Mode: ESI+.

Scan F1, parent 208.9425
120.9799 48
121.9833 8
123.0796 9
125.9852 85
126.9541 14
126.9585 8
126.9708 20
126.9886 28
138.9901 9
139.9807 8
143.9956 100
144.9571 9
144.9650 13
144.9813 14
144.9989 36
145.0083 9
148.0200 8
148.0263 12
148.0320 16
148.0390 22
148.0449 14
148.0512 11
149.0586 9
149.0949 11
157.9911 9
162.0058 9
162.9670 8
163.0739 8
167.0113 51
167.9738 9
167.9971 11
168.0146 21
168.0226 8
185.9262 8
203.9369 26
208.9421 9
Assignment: No confident formula. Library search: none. Retention 14.1 min.

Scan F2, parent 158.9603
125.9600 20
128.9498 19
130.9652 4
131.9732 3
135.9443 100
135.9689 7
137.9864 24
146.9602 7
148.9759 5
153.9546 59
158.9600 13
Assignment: Reads as inorganic or metal-containing ion. Retention 14.2 min.

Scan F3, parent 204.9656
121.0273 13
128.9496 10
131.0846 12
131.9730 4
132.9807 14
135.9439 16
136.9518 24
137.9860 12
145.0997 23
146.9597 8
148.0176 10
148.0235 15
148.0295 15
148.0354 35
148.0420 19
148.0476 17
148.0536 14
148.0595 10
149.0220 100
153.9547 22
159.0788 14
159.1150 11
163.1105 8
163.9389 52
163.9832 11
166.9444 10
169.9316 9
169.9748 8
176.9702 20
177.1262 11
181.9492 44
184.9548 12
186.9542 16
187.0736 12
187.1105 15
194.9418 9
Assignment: Reads as inorganic or metal-containing ion. This scan alone may not settle the call. Retention 14.2 min.

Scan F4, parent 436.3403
123.8710 2
148.0191 7
148.0245 7
148.0299 8
148.0353 20
148.0416 8
148.0468 9
148.0522 7
149.0220 100 C8H5O3+
150.0855 3
151.0290 3
154.1345 3
167.0323 15 C8H7O4+
225.0576 5
244.9249 6
340.4133 6
358.4356 5
393.1362 5
421.4244 5
Assignment: Likely formula C26H42O4 ([M+NH4]+, ion C26H46NO4+). Likely class: Benzene and substituted derivatives. This scan alone may not settle the call. Retention 14.4 min.
Ranked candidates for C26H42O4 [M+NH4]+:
- Dinonyl phthalate, CCCCCCCCCOC(=O)c1ccccc1C(=O)OCCCCCCCCC 0.07
- dinonan-2-yl benzene-1,3-dicarboxylate, CCCCCCCC(C)OC(=O)c1cccc(C(=O)OC(C)CCCCCCC)c1 0.03
- other 0.90

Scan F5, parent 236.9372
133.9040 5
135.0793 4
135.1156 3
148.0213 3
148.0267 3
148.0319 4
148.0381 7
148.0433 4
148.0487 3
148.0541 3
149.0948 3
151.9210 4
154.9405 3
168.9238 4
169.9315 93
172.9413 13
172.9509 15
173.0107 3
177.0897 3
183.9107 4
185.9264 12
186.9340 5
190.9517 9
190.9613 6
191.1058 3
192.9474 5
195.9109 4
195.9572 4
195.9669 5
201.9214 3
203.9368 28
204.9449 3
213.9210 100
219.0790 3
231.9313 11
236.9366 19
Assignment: Reads as inorganic or metal-containing ion. Retention 14.5 min.

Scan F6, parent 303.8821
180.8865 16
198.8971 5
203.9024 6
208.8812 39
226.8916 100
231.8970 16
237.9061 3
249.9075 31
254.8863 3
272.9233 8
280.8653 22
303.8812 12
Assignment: Reads as inorganic or metal-containing ion. Retention 14.1 min.

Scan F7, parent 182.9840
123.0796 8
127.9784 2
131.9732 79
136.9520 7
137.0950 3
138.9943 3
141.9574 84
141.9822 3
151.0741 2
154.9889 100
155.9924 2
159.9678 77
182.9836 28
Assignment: Reads as inorganic or metal-containing ion. Retention 14.3 min.

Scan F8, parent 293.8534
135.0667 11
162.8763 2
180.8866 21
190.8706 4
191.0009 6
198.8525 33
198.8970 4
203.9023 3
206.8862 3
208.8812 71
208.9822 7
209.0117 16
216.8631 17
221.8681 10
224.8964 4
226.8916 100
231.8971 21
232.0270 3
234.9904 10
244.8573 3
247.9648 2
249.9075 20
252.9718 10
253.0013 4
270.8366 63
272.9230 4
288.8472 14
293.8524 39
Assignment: Reads as inorganic or metal-containing ion. Retention 14.1 min.

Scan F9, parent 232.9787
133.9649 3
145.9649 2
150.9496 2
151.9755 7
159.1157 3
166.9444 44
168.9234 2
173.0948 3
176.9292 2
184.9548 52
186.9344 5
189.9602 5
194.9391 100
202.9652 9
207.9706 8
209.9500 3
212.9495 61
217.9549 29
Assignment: Reads as inorganic or metal-containing ion. Retention 14.2 min.

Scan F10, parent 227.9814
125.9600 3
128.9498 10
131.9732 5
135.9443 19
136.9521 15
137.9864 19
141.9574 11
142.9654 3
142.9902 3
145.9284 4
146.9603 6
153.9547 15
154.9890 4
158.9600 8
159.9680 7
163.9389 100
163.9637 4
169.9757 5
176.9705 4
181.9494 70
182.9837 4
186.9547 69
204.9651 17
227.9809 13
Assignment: Reads as inorganic or metal-containing ion. Retention 14.1 min.

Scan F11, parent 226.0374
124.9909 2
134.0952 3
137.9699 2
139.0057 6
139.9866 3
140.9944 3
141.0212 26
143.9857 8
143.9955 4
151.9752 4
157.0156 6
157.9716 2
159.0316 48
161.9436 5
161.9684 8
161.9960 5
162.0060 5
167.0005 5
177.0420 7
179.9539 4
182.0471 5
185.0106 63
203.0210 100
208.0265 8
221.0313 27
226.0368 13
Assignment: Likely calcium adduct ion: CaC8H12NO4+. Retention 14.3 min.

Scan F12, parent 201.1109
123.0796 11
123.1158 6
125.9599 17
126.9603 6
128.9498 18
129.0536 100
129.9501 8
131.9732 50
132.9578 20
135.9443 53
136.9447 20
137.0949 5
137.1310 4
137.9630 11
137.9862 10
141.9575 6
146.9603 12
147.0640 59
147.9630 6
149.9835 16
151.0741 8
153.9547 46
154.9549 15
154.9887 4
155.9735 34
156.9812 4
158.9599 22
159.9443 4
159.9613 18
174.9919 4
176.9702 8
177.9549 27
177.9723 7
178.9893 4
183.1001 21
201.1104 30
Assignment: Likely formula C10H16O4 ([M+H]+, ion C10H17O4+). Some main peaks are unassigned, so the spectrum may be mixed. Retention 14.4 min.

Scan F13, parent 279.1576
148.0324 2
148.0394 3
149.0221 100 C8H5O3+
165.8844 2
169.9314 4
170.9312 4
175.9064 2
213.9208 8
214.9207 9
219.0550 3
219.8960 2
227.8779 2
237.9064 12
237.9367 3
255.8777 4
260.9226 2
279.1555 3 C16H23O4+ precursor
Assignment: Likely formula C16H22O4 ([M+H]+, ion C16H23O4+). Likely class: Benzene and substituted derivatives. Retention 14.2 min.
Ranked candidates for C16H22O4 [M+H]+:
- Dibutyl phthalate, CCCCOC(=O)c1ccccc1C(=O)OCCCC 0.09
- Diisobutyl phthalate, CC(C)COC(=O)c1ccccc1C(=O)OCC(C)C 0.05
- Octyl hydrogen phthalate, CCCCCCCCOC(=O)c1ccccc1C(=O)O 0.03
- other 0.83

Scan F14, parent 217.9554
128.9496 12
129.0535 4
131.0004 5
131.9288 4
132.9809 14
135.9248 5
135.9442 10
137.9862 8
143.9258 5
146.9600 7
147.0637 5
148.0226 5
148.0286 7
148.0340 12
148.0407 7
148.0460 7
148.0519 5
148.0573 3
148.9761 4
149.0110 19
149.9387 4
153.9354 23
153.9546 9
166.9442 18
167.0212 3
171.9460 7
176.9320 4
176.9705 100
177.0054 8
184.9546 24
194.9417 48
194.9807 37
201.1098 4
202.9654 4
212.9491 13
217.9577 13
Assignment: Reads as inorganic or metal-containing ion. Retention 14.3 min.

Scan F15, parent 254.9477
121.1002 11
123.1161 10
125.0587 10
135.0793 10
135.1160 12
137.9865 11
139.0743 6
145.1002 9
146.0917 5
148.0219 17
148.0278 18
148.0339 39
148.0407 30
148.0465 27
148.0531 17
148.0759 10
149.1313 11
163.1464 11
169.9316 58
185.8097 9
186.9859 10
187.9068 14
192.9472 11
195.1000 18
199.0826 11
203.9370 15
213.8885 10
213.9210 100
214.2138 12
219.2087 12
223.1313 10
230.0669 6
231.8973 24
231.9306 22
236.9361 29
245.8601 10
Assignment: Likely iron adduct ion: FeC4H9NO6S+. Retention 14.1 min.

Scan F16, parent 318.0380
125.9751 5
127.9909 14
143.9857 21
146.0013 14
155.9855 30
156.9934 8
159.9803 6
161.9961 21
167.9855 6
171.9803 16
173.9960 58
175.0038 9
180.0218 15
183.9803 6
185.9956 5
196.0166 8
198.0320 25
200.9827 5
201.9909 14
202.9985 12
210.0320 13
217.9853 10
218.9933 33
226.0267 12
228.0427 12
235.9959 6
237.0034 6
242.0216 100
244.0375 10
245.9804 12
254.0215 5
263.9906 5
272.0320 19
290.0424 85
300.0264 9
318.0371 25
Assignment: Likely iron adduct ion: FeC11H18O7+. Retention 14.5 min.

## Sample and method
Listed for the study as a whole: Synechococcus, environmental samples
Mass spectrometer: Orbitrap Fusion
Preparation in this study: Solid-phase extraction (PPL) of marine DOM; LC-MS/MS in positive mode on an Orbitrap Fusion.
This injection: method: positive mode MS2, Orbitrap Fusion; material: marine DOM (PPL extract)
Title: DOM Interlab-LCMS 2021 - lab20
